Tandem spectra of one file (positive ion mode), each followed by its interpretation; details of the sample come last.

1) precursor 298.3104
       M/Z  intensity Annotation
   256.264        100 C16H34NO+ loss of C3H6
   298.311         53 precursor
   257.267         17
C19H40NO+; most likely C19H39NO as [M+H]+. No structure assigned. Eluted at 1930 s.

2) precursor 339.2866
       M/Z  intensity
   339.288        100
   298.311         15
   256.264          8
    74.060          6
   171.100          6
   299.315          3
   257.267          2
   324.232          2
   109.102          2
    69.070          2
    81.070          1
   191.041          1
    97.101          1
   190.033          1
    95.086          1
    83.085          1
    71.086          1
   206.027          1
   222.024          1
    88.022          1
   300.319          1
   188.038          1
Small ions: 97.101 C7H13+, 95.086 C7H11+, 83.085 C6H11+, 81.070 C6H9+, 74.060 C3H8NO+, 69.070 C5H9+. Eluted at 1930 s.

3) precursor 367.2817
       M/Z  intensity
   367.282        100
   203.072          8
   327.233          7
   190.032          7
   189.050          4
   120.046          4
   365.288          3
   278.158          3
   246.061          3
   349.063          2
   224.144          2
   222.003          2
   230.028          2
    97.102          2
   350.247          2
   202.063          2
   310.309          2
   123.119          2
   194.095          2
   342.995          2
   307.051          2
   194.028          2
No confident match or formula. Eluted at 1935 s.

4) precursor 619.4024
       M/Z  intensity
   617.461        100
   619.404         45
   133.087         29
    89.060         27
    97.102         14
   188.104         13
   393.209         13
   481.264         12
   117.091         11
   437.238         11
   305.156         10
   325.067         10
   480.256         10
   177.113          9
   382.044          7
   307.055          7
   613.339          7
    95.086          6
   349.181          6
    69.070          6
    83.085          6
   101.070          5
Tentative composition C30H60NaO11+. Eluted at 1940 s.

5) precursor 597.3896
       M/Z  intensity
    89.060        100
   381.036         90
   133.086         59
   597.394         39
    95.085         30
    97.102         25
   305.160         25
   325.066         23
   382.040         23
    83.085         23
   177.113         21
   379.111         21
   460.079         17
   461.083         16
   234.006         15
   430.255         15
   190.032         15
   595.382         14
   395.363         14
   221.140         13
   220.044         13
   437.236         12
Small ions: 133.086 C6H13O3+, 95.085 C7H11+, 89.060 C4H9O2+. Commonly read as 133.086 (polyethylene glycol unit), 89.060 (polyethylene glycol unit), though other structures fit. Eluted at 1942 s.

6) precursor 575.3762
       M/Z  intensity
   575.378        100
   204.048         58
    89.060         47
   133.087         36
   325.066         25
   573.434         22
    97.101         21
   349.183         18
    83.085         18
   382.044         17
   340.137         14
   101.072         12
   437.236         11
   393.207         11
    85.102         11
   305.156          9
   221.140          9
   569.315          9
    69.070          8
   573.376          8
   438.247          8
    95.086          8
Ion formula C28H56NaO10+; adduct and structure open. A better scan would help confirm this. Eluted at 1950 s.

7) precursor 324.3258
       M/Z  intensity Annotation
   324.326        100 precursor
   190.032         71
    86.060         64  C4H8NO+
   307.054         34
   282.279         32 C18H36NO+ loss of C3H6
    83.086         27   C6H11+
    97.101         21   C7H13+
    69.070         20    C5H9+
    60.081         17  C3H10N+
   100.076         16 C5H10NO+
   128.106         16 C7H14NO+ loss of C14H28
   114.092         13 C6H12NO+
    95.085         12   C7H11+
   212.202         12 C13H26NO+ loss of C8H16
   308.056         12
   128.053         11
   198.187         11
    85.101         11   C6H13+
   170.155         10 C10H20NO+ loss of C11H22
    71.086         10   C5H11+
   142.124         10 C8H16NO+ loss of C13H26
   156.139          9 C9H18NO+ loss of C12H24
Ion formula C21H42NO+; adduct and structure open. Likely class: Fatty Acyls. Eluted at 1956 s.

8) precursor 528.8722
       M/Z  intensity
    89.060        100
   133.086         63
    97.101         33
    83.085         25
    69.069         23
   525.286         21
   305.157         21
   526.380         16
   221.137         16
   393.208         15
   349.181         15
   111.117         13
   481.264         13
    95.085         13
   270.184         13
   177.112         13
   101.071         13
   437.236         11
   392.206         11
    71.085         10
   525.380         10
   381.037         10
Small ions: 133.086 C6H13O3+, 111.117 C8H15+, 101.071 C4H9N2O+, 97.101 C7H13+, 89.060 C4H9O2+, 83.085 C6H11+, 71.085 C5H11+, 69.069 C5H9+. Commonly read as 133.086 (polyethylene glycol unit), 89.060 (polyethylene glycol unit), though other structures fit. Eluted at 1958 s.

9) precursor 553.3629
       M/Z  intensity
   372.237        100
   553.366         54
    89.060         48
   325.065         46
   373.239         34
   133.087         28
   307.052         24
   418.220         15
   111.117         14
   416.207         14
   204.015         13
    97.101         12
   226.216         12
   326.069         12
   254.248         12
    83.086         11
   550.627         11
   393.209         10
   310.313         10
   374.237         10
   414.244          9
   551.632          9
Small ions: 111.117 C8H15+, 97.101 C7H13+, 89.060 C4H9O2+, 83.086 C6H11+. Commonly read as 89.060 (polyethylene glycol unit), though other structures fit. Eluted at 1958 s.

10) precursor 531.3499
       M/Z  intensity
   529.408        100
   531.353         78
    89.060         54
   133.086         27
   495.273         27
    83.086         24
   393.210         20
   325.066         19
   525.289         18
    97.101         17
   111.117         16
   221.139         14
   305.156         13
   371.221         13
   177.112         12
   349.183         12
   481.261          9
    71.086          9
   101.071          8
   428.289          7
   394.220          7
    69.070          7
Small ions: 133.086 C6H13O3+, 111.117 C8H15+, 101.071 C4H9N2O+, 97.101 C7H13+, 89.060 C4H9O2+, 83.086 C6H11+, 71.086 C5H11+, 69.070 C5H9+. Commonly read as 133.086 (polyethylene glycol unit), 89.060 (polyethylene glycol unit), though other structures fit. Eluted at 1961 s.

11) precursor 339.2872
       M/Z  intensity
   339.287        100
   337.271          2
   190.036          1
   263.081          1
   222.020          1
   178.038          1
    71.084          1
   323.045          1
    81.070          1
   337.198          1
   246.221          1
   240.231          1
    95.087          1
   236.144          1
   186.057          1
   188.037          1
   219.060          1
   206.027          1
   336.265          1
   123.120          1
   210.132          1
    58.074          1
Tentative composition C19H40NaO3+. This ion alone may not settle the call. Eluted at 1964 s.

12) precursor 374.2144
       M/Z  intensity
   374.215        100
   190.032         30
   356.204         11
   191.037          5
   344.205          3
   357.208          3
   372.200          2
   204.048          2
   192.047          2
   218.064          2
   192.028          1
Neutral losses: H2O to 356.204, CH2O to 344.205. Candidate ion formulas, none certain: C16H33NNaO7+ (83% of fragment height); C22H32NO2S+ (86% of fragment height). The first would be C16H33NO7 as [M+Na]+. If C16H33NNaO7+: peaks explained: 356.204 C16H31NNaO6+, 344.205 C15H31NNaO6+, 218.064 C6H13NNaO6+, 204.048 C5H11NNaO6+, 192.047 C4H11NNaO6+. Eluted at 1965 s.

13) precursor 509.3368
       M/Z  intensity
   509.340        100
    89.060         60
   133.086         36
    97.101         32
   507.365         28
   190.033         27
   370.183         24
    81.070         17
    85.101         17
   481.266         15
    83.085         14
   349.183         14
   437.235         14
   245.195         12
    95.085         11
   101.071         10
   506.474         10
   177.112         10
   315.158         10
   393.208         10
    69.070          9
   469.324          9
Small ions: 133.086 C6H13O3+, 101.071 C4H9N2O+, 97.101 C7H13+, 95.085 C7H11+, 89.060 C4H9O2+, 85.101 C6H13+, 83.085 C6H11+, 81.070 C6H9+, 69.070 C5H9+. Commonly read as 133.086 (polyethylene glycol unit), 89.060 (polyethylene glycol unit), though other structures fit. Eluted at 1965 s.

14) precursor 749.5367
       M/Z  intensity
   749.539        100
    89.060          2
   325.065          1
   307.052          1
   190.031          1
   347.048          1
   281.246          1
Tentative composition C38H78NaO12+. This ion alone may not settle the call. Eluted at 1970 s.

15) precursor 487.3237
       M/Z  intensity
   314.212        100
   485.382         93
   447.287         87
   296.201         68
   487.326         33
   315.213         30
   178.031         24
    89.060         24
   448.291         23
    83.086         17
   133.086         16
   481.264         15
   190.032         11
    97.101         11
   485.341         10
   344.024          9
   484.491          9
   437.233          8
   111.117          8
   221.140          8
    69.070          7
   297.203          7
Small ions: 133.086 C6H13O3+, 111.117 C8H15+, 97.101 C7H13+, 89.060 C4H9O2+, 83.086 C6H11+, 69.070 C5H9+. Commonly read as 133.086 (polyethylene glycol unit), 89.060 (polyethylene glycol unit), though other structures fit. Eluted at 1970 s.

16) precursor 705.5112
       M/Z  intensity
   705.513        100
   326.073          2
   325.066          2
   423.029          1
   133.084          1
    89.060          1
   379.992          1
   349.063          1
Ion formula C36H74NaO11+; adduct and structure open. This ion alone may not settle the call. Eluted at 1971 s.

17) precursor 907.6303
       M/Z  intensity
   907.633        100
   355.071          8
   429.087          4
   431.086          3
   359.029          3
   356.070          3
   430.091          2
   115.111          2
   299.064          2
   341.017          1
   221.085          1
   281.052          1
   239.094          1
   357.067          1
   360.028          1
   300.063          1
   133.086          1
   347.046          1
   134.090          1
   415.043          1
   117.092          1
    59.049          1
Small ions: 133.086 C6H13O3+, 59.049 C3H7O+. Eluted at 1973 s.

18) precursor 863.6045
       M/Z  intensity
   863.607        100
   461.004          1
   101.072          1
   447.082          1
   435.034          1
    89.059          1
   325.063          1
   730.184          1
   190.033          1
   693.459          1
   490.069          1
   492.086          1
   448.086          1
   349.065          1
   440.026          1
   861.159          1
Tentative composition C44H88NaO14+. This ion alone may not settle the call. Eluted at 1975 s.

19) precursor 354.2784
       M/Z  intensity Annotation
   298.217        100 C20H28NO+ loss of C4H8
   266.190         47 C19H24N+ loss of C5H12O
   242.154         47 C16H20NO+ loss of C8H16
   226.123         33 C15H16NO+ loss of C9H20
   296.201         32 C20H26NO+ loss of C4H10
   282.185         31 C19H24NO+ loss of C5H12
   354.280         30 precursor
   299.220         22
   186.092         16 C12H12NO+ loss of C12H24
   240.139         15 C16H18NO+ loss of C8H18
   243.157         10
   297.206          9
   267.194          8
   283.189          7
   227.126          7
   224.108          7
   338.248          6 C23H32NO+ loss of CH4
C24H36NO+; most likely C24H35NO as [M+H]+. No structure assigned. Eluted at 1981 s.

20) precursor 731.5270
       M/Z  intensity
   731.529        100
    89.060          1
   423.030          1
Tentatively CCCCCCCCC=CCCCCCCCCOCCOCCOCCOCCOCCOCCOCCOCCOCCOCCO or a related isomer (C38H76O11, [M+Na]+). This ion alone may not settle the call. Eluted at 1990 s.

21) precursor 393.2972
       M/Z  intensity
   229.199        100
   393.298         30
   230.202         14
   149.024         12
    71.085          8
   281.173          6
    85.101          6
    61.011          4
Tentative composition C22H42NaO4+. A better scan would help confirm this. Some main peaks are unassigned, so the spectrum may be mixed. Eluted at 2015 s.

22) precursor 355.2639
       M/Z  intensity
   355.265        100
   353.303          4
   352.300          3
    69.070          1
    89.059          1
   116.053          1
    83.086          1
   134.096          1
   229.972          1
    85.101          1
Small ions: 134.096 C9H12N+, 89.059 C4H9O2+, 85.101 C6H13+, 83.086 C6H11+, 69.070 C5H9+. Commonly read as 89.059 (polyethylene glycol unit), though other structures fit. Eluted at 2025 s.

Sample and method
Sample origin: Pseudomonas aeruginosa
Instrument: maXis
Preparation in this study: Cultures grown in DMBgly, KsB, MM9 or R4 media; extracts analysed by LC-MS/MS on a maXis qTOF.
Strain: TUEPA
Medium: DMBgly
Project: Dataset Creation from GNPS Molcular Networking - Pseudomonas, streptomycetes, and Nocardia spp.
Tags: paired omics, Pseudomonas, Nocardia, Streptomycetes
Repository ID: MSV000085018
